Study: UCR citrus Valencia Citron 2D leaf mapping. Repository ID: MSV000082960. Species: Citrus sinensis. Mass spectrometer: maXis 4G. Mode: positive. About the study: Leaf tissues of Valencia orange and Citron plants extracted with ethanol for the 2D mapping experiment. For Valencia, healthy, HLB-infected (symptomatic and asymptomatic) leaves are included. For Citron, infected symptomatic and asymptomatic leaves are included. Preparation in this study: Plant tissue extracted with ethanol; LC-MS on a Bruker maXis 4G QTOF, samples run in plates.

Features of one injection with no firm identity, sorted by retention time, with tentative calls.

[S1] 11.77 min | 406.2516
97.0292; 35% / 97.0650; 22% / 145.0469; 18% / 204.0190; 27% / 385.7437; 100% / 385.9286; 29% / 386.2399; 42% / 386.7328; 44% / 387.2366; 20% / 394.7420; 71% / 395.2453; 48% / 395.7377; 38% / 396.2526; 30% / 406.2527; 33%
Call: Low-mass fragments fit 97.0650 C6H9O+.

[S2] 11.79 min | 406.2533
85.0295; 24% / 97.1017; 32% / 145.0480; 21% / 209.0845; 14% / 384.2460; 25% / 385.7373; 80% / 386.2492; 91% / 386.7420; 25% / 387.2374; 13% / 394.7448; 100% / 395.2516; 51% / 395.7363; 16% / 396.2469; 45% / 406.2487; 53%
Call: Low-mass fragments fit 97.1017 C7H13+.

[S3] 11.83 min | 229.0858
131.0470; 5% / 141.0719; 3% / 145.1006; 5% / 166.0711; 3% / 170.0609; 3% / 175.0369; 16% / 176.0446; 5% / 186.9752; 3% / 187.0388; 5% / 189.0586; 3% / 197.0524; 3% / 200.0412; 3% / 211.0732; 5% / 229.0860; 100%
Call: Ion formula probably C14H13O3+.

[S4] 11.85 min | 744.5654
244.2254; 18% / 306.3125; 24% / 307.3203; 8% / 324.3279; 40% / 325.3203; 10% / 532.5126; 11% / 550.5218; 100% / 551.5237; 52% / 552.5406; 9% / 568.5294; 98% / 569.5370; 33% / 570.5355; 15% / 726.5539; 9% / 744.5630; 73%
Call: Ion formula probably C41H78NO10+. A better scan would help confirm this.
Annotated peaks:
  m/z 744.5630 C41H78NO10+ precursor
  m/z 570.5355 C39H70O2+•
  m/z 568.5294 C35H70NO4+
  m/z 244.2254 C14H30NO2+

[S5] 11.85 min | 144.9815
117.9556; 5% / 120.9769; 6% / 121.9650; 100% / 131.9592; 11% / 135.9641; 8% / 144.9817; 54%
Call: Reads as inorganic or metal-containing ion.

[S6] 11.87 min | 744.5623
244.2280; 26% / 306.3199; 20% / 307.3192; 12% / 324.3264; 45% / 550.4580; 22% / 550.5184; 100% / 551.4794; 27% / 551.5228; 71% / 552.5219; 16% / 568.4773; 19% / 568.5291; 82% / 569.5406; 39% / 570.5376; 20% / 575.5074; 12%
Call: Ion C41H78NO10+, likely [M+H]+ of C41H77NO10; structure open.
Chance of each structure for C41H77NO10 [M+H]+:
  CCCCCCCCCCCCC(O)C(=O)NC(COC1OC(C(=O)O)C(O)C(O)C1O)C(O)CCCCCCCCCC1CC1CCCCCC, p=30%
  CCCCCCCCCCCCC(O)C(=O)NC(COC1OC(C(=O)O)C(O)C(O)C1O)C(O)CCCCCCCCCC1(CCCCCC)CC1, p=4%
  something else, p=66%
Annotated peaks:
  m/z 570.5376 C39H70O2+•
  m/z 568.5291 C35H70NO4+
  m/z 551.4794 C38H63O2+
  m/z 550.5184 C35H68NO3+
  m/z 550.4580 C34H62O5+•
  m/z 324.3264 C21H42NO+

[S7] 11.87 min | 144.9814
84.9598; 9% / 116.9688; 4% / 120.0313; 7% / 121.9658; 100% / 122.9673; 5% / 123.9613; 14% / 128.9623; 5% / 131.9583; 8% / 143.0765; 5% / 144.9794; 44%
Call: Reads as inorganic or metal-containing ion.

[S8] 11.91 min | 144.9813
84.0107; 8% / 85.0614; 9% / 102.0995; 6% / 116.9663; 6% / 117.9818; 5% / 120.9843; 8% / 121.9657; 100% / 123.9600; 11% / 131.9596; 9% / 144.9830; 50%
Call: Reads as inorganic or metal-containing ion.

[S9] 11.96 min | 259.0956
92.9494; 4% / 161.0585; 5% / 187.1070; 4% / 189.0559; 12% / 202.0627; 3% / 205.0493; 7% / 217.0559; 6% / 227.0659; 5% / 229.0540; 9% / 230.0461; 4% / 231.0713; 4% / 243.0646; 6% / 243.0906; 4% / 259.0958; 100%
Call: Ion C15H15O4+, likely [M+H]+ of C15H14O4; structure open.

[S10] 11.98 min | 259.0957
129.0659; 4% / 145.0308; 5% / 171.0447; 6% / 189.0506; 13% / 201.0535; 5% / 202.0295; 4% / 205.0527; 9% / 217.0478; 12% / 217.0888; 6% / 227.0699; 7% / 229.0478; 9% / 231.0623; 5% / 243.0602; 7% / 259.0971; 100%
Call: Composition C15H15O4+; not identified further.

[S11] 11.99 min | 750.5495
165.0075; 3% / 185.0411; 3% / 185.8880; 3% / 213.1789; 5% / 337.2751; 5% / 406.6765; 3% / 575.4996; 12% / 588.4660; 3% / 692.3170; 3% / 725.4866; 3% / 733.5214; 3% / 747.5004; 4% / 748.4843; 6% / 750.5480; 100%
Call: Ion formula probably C41H77NNaO9+. This ion alone may not settle the call.

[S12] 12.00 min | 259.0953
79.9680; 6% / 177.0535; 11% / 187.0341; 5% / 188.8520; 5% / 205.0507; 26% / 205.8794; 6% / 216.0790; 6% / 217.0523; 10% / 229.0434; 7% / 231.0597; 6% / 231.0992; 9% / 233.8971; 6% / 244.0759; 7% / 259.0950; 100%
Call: Composition C15H15O4+; not identified further.

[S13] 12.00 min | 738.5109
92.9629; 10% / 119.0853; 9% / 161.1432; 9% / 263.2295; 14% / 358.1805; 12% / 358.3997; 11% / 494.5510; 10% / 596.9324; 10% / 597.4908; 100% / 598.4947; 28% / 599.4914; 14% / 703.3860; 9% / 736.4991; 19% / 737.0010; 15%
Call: Ion formula probably C41H73NO8P+. A better scan would help confirm this.

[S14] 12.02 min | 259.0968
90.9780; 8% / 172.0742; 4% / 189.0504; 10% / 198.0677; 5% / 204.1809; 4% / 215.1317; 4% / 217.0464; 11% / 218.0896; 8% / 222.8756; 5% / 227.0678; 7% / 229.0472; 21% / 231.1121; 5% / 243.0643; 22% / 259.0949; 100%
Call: Composition C15H15O4+; not identified further.

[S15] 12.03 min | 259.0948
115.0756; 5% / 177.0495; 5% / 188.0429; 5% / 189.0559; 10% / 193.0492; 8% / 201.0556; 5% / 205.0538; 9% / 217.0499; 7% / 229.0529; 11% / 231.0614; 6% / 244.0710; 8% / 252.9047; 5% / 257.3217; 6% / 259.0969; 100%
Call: Composition C15H15O4+; not identified further. A better scan would help confirm this.

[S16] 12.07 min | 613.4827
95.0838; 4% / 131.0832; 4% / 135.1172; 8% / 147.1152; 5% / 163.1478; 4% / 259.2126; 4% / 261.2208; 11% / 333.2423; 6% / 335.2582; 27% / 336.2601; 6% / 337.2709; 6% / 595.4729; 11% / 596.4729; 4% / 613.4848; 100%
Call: Ion formula probably C39H65O5+.
Annotated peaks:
  m/z 613.4848 C39H65O5+ precursor
  m/z 595.4729 C39H63O4+ (loss of H2O)
  m/z 337.2709 C21H37O3+
  m/z 335.2582 C21H35O3+
  m/z 333.2423 C21H33O3+
  m/z 261.2208 C18H29O+
  m/z 163.1478 C12H19+
  m/z 135.1172 C10H15+

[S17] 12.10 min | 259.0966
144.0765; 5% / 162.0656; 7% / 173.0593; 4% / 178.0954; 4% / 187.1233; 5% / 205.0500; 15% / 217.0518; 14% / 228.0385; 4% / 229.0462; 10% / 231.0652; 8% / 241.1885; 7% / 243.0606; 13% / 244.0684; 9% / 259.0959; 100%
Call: Ion formula probably C15H15O4+.

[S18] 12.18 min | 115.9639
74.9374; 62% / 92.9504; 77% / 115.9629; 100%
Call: Reads as inorganic or metal-containing ion. A better scan would help confirm this.

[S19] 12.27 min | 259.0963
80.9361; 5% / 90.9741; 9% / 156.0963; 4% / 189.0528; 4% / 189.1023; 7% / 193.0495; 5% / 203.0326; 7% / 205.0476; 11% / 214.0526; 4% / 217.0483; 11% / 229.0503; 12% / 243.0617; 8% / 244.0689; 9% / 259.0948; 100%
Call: Ion formula probably C15H15O4+.

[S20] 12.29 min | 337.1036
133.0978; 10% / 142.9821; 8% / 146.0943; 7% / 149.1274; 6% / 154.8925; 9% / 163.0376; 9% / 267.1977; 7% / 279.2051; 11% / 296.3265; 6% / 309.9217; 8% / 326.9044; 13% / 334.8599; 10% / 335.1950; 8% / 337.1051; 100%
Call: Ion formula probably C18H18NaO5+. A better scan would help confirm this.

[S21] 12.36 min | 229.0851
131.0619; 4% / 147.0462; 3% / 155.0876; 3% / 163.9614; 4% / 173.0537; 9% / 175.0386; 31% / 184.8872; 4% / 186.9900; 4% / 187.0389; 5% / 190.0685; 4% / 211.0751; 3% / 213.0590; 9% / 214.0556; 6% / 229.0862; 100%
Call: Composition C14H13O3+; not identified further.

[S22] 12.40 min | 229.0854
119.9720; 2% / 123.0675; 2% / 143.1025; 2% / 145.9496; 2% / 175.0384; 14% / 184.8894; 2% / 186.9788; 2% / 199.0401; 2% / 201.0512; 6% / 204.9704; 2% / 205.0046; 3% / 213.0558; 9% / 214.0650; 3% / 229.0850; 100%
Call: Ion formula probably C14H13O3+.

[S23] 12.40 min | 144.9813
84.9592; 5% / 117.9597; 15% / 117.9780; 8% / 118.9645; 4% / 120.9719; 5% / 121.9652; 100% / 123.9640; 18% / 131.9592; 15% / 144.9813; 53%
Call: Reads as inorganic or metal-containing ion.

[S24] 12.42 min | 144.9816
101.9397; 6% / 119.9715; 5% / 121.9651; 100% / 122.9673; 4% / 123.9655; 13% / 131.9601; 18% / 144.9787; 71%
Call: Reads as inorganic or metal-containing ion.

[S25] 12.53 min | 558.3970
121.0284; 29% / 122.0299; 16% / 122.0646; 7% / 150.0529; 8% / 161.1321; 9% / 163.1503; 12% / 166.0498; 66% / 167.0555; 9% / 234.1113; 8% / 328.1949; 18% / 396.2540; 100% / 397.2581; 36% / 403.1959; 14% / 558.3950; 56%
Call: Low-mass fragments fit 161.1321 C12H17+.

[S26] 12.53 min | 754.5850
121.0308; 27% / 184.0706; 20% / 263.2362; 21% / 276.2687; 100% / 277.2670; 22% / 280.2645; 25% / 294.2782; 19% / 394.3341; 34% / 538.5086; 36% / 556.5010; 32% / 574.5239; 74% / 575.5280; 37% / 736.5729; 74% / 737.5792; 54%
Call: Tentatively the lipid HexCer 37:3;O3 (C43H79NO9, [M+H]+). A better scan would help confirm this.
Annotated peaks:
  m/z 737.5792 C43H79NO8+•
  m/z 736.5729 C43H78NO8+ (loss of H2O)
  m/z 556.5010 C41H64+•
  m/z 538.5086 C38H66O+•
  m/z 294.2782 C19H36NO+
  m/z 276.2687 C19H34N+
  m/z 263.2362 C18H31O+

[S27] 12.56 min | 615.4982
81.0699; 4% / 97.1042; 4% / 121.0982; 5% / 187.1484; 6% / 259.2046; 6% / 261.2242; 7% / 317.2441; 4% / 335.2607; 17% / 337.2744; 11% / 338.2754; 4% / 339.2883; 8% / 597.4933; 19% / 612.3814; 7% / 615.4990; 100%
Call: Composition C39H67O5+; not identified further.

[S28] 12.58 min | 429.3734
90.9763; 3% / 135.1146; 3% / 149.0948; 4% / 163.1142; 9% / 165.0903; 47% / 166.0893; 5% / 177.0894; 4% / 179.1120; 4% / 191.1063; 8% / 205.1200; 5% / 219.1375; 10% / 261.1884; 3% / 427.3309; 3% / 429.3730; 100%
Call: Ion formula probably C29H49O2+.
Annotated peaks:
  m/z 429.3730 C29H49O2+ precursor
  m/z 219.1375 C14H19O2+
  m/z 191.1063 C12H15O2+
  m/z 177.0894 C11H13O2+
  m/z 165.0903 C10H13O2+
  m/z 149.0948 C10H13O+

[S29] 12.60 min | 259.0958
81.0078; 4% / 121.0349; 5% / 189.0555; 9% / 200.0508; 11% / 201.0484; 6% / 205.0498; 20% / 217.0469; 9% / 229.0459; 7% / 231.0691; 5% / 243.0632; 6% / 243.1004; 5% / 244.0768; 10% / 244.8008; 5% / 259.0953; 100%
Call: Ion C15H15O4+, likely [M+H]+ of C15H14O4; structure open.
